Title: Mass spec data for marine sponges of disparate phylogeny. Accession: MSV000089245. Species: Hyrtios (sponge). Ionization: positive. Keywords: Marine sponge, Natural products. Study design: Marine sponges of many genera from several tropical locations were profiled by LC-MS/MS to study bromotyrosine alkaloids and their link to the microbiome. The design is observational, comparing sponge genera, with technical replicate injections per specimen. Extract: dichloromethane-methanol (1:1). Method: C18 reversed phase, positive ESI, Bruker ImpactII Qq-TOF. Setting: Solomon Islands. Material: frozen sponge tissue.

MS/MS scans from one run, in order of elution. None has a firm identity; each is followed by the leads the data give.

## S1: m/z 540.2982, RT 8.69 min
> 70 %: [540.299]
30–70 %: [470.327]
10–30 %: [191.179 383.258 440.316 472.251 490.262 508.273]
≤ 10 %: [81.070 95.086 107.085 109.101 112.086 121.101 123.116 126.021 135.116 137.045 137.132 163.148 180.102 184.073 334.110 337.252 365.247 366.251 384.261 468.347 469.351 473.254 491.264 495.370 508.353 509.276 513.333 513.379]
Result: Formula candidates: C28H46NO7S+ 0.53. If right, neutral C28H45NO7S, [M+H]+. Under C28H46NO7S+: fragments: 508.273 C27H42NO6S+, 490.262 C27H40NO5S+, 472.251 C27H38NO4S+, 383.258 C25H35O3+, 365.247 C25H33O2+, 337.252 C24H33O+, 180.102 C10H14NO2+, 163.148 C12H19+, 137.132 C10H17+, 137.045 C4H9O5+, 135.116 C10H15+, 126.021 C2H8NO3S+, 123.116 C9H15+, 121.101 C9H13+, 109.101 C8H13+, 107.085 C8H11+, 95.086 C7H11+, 81.070 C6H9+. Mass differences fit CH4O to 508.273.

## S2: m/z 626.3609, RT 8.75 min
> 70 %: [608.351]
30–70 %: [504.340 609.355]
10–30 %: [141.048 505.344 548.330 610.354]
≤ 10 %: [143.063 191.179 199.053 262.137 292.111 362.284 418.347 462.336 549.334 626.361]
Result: Ion formula probably C35H52N3O5S+. Estimated probability 0.51.
Peak formulas, by exact mass: m/z 626.361 C35H52N3O5S+ (precursor); m/z 608.351 C35H50N3O4S+; m/z 548.330 C33H46N3O2S+; m/z 262.137 C14H20N3S+; m/z 143.063 C6H11N2S+; m/z 141.048 C6H9N2S+

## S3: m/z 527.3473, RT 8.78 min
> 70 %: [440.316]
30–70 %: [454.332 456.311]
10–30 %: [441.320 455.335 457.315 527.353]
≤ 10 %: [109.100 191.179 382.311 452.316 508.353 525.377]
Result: Formula candidates: C31H47N2O5+ 0.21.

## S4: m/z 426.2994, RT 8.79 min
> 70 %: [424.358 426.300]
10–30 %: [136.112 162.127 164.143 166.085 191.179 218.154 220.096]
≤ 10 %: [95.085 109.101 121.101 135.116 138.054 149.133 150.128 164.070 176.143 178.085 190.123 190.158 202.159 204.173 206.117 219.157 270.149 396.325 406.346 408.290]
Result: Ion formula probably C27H40NO3+. Estimated probability 0.63.
Peak formulas, by exact mass: m/z 426.300 C27H40NO3+ (precursor); m/z 408.290 C27H38NO2+; m/z 270.149 C17H20NO2+; m/z 220.096 C12H14NO3+; m/z 218.154 C14H20NO+; m/z 206.117 C12H16NO2+; m/z 204.173 C14H22N+; m/z 202.159 C14H20N+; m/z 190.158 C13H20N+; m/z 190.123 C12H16NO+; m/z 178.085 C10H12NO2+; m/z 176.143 C12H18N+; m/z 166.085 C9H12NO2+; m/z 164.143 C11H18N+; m/z 164.070 C9H10NO2+; m/z 162.127 C11H16N+; m/z 150.128 C10H16N+; m/z 149.133 C11H17+; m/z 138.054 C7H8NO2+; m/z 136.112 C9H14N+; m/z 135.116 C10H15+; m/z 121.101 C9H13+; m/z 109.101 C8H13+; m/z 95.085 C7H11+

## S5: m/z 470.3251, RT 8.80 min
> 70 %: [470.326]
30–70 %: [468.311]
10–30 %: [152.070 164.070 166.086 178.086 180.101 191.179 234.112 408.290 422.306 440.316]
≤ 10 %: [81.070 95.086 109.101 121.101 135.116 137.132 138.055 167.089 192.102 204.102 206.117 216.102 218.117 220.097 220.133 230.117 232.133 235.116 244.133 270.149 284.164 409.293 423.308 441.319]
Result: Ion formula probably C29H44NO4+. Estimated probability 0.61.
Peak formulas, by exact mass: m/z 470.326 C29H44NO4+ (precursor); m/z 440.316 C28H42NO3+; m/z 422.306 C28H40NO2+; m/z 408.290 C27H38NO2+; m/z 284.164 C18H22NO2+; m/z 270.149 C17H20NO2+; m/z 244.133 C15H18NO2+; m/z 234.112 C13H16NO3+; m/z 232.133 C14H18NO2+; m/z 230.117 C14H16NO2+; m/z 220.133 C13H18NO2+; m/z 220.097 C12H14NO3+; m/z 218.117 C13H16NO2+; m/z 216.102 C13H14NO2+; m/z 206.117 C12H16NO2+; m/z 204.102 C12H14NO2+; m/z 192.102 C11H14NO2+; m/z 180.101 C10H14NO2+; m/z 178.086 C10H12NO2+; m/z 166.086 C9H12NO2+; m/z 164.070 C9H10NO2+; m/z 152.070 C8H10NO2+; m/z 138.055 C7H8NO2+; m/z 137.132 C10H17+; m/z 135.116 C10H15+; m/z 121.101 C9H13+; m/z 109.101 C8H13+; m/z 95.086 C7H11+; m/z 81.070 C6H9+

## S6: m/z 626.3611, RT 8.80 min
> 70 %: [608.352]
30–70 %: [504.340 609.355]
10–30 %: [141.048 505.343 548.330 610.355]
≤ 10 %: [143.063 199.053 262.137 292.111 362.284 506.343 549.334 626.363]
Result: Ion formula probably C35H52N3O5S+. Estimated probability 0.51.
Peak formulas, by exact mass: m/z 626.363 C35H52N3O5S+ (precursor); m/z 608.352 C35H50N3O4S+; m/z 548.330 C33H46N3O2S+; m/z 262.137 C14H20N3S+; m/z 143.063 C6H11N2S+; m/z 141.048 C6H9N2S+

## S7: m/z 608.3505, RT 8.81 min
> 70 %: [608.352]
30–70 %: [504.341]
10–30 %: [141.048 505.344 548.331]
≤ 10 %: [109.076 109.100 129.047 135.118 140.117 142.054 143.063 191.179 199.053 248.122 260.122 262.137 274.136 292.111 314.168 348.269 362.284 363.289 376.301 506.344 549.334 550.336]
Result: Mass differences fit C2H4O2 to 548.331. Small ions: 109.076 C6H9N2+.

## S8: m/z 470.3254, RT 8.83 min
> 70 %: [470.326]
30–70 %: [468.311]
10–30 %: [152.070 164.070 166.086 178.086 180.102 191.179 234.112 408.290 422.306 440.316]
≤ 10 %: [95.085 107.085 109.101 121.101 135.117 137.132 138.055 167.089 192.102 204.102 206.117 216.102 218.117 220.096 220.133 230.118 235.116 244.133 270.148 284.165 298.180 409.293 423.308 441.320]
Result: Ion formula probably C29H44NO4+. Estimated probability 0.61.
Peak formulas, by exact mass: m/z 470.326 C29H44NO4+ (precursor); m/z 440.316 C28H42NO3+; m/z 422.306 C28H40NO2+; m/z 408.290 C27H38NO2+; m/z 298.180 C19H24NO2+; m/z 284.165 C18H22NO2+; m/z 270.148 C17H20NO2+; m/z 244.133 C15H18NO2+; m/z 234.112 C13H16NO3+; m/z 230.118 C14H16NO2+; m/z 220.133 C13H18NO2+; m/z 220.096 C12H14NO3+; m/z 218.117 C13H16NO2+; m/z 216.102 C13H14NO2+; m/z 206.117 C12H16NO2+; m/z 204.102 C12H14NO2+; m/z 192.102 C11H14NO2+; m/z 180.102 C10H14NO2+; m/z 178.086 C10H12NO2+; m/z 166.086 C9H12NO2+; m/z 164.070 C9H10NO2+; m/z 152.070 C8H10NO2+; m/z 138.055 C7H8NO2+; m/z 137.132 C10H17+; m/z 135.117 C10H15+; m/z 121.101 C9H13+; m/z 109.101 C8H13+; m/z 107.085 C8H11+; m/z 95.085 C7H11+

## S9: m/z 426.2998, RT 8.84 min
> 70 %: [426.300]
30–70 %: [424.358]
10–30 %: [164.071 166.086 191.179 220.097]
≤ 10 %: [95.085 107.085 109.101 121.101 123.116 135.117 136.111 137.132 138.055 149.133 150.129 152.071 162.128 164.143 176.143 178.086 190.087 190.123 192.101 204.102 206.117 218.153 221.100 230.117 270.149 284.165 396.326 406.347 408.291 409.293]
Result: Ion formula probably C27H40NO3+. Estimated probability 0.63.
Peak formulas, by exact mass: m/z 426.300 C27H40NO3+ (precursor); m/z 408.291 C27H38NO2+; m/z 284.165 C18H22NO2+; m/z 270.149 C17H20NO2+; m/z 230.117 C14H16NO2+; m/z 220.097 C12H14NO3+; m/z 218.153 C14H20NO+; m/z 206.117 C12H16NO2+; m/z 204.102 C12H14NO2+; m/z 192.101 C11H14NO2+; m/z 190.123 C12H16NO+; m/z 190.087 C11H12NO2+; m/z 178.086 C10H12NO2+; m/z 176.143 C12H18N+; m/z 166.086 C9H12NO2+; m/z 164.143 C11H18N+; m/z 164.071 C9H10NO2+; m/z 162.128 C11H16N+; m/z 152.071 C8H10NO2+; m/z 150.129 C10H16N+; m/z 149.133 C11H17+; m/z 138.055 C7H8NO2+; m/z 137.132 C10H17+; m/z 136.111 C9H14N+; m/z 135.117 C10H15+; m/z 123.116 C9H15+; m/z 121.101 C9H13+; m/z 109.101 C8H13+; m/z 107.085 C8H11+; m/z 95.085 C7H11+

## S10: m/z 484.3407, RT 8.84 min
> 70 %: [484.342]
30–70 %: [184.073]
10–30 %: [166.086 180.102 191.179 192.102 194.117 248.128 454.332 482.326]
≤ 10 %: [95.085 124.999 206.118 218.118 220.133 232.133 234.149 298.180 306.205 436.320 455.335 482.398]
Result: Formula candidates: C30H46NO4+ 0.58. Under C30H46NO4+: fragment formulas: 454.332 C29H44NO3+, 436.320 C29H42NO2+, 306.205 C18H28NO3+, 298.180 C19H24NO2+, 248.128 C14H18NO3+, 234.149 C14H20NO2+, 232.133 C14H18NO2+, 220.133 C13H18NO2+, 218.118 C13H16NO2+, 206.118 C12H16NO2+, 194.117 C11H16NO2+, 192.102 C11H14NO2+, 180.102 C10H14NO2+, 166.086 C9H12NO2+, 95.085 C7H11+. Mass differences fit CH2O to 454.332.

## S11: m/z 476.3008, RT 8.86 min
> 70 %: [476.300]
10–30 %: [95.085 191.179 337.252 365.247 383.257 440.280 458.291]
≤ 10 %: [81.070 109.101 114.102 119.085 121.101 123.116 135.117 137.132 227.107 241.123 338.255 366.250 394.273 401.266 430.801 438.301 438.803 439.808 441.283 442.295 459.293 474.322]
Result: Mass differences fit H2O to 458.291, 2 H2O to 440.280, C2H5NO2 to 401.266. Small ions: 137.132 C10H17+, 135.117 C10H15+, 121.101 C9H13+, 119.085 C9H11+, 109.101 C8H13+, 95.085 C7H11+, 81.070 C6H9+.

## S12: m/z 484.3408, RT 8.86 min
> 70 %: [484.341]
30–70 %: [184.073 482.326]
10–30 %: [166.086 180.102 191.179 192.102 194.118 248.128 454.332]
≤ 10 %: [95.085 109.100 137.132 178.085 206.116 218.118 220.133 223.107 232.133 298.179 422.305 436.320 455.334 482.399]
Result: Formula candidates: C30H46NO4+ 0.57. Under C30H46NO4+: peaks explained: 454.332 C29H44NO3+, 436.320 C29H42NO2+, 422.305 C28H40NO2+, 298.179 C19H24NO2+, 248.128 C14H18NO3+, 232.133 C14H18NO2+, 220.133 C13H18NO2+, 218.118 C13H16NO2+, 206.116 C12H16NO2+, 194.118 C11H16NO2+, 192.102 C11H14NO2+, 180.102 C10H14NO2+, 178.085 C10H12NO2+, 166.086 C9H12NO2+, 137.132 C10H17+, 109.100 C8H13+, 95.085 C7H11+. Mass differences fit CH2O to 454.332.

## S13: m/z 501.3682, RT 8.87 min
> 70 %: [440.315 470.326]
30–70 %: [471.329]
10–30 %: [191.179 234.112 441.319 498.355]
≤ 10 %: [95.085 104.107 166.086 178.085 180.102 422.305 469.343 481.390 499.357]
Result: Ion formula probably C30H49N2O4+. Estimated probability 0.76.
Peak formulas, by exact mass: m/z 470.326 C29H44NO4+; m/z 469.343 C29H45N2O3+; m/z 440.315 C28H42NO3+; m/z 422.305 C28H40NO2+; m/z 234.112 C13H16NO3+; m/z 180.102 C10H14NO2+; m/z 178.085 C10H12NO2+; m/z 166.086 C9H12NO2+; m/z 104.107 C5H14NO+; m/z 95.085 C7H11+

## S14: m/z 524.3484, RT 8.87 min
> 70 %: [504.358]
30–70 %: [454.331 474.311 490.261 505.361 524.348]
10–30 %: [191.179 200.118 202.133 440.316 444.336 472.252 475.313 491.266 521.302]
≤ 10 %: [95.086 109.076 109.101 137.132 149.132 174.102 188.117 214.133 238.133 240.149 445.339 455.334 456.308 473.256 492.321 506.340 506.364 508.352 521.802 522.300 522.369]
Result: Small ions: 137.132 C10H17+, 109.101 C8H13+, 95.086 C7H11+.

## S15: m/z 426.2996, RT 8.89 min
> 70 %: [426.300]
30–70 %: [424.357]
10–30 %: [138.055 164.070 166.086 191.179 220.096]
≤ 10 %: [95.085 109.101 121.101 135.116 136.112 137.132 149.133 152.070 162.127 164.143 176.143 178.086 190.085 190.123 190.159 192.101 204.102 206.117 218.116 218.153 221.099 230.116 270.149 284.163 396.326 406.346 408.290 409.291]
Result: Ion formula probably C27H40NO3+. Estimated probability 0.63.
Peak formulas, by exact mass: m/z 426.300 C27H40NO3+ (precursor); m/z 408.290 C27H38NO2+; m/z 284.163 C18H22NO2+; m/z 270.149 C17H20NO2+; m/z 230.116 C14H16NO2+; m/z 220.096 C12H14NO3+; m/z 218.153 C14H20NO+; m/z 218.116 C13H16NO2+; m/z 206.117 C12H16NO2+; m/z 204.102 C12H14NO2+; m/z 192.101 C11H14NO2+; m/z 190.159 C13H20N+; m/z 190.123 C12H16NO+; m/z 190.085 C11H12NO2+; m/z 178.086 C10H12NO2+; m/z 176.143 C12H18N+; m/z 166.086 C9H12NO2+; m/z 164.143 C11H18N+; m/z 164.070 C9H10NO2+; m/z 162.127 C11H16N+; m/z 152.070 C8H10NO2+; m/z 149.133 C11H17+; m/z 138.055 C7H8NO2+; m/z 137.132 C10H17+; m/z 136.112 C9H14N+; m/z 135.116 C10H15+; m/z 121.101 C9H13+; m/z 109.101 C8H13+; m/z 95.085 C7H11+

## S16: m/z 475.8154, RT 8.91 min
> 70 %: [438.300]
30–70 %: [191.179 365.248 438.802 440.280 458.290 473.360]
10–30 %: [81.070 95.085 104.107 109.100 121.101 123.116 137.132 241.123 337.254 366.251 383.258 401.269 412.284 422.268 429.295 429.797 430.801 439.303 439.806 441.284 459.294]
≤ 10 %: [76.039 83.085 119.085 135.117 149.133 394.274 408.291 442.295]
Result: Small ions: 149.133 C11H17+, 137.132 C10H17+, 135.117 C10H15+, 123.116 C9H15+, 121.101 C9H13+, 104.107 C5H14NO+, 95.085 C7H11+, 83.085 C6H11+, 81.070 C6H9+, 76.039 C2H6NO2+.
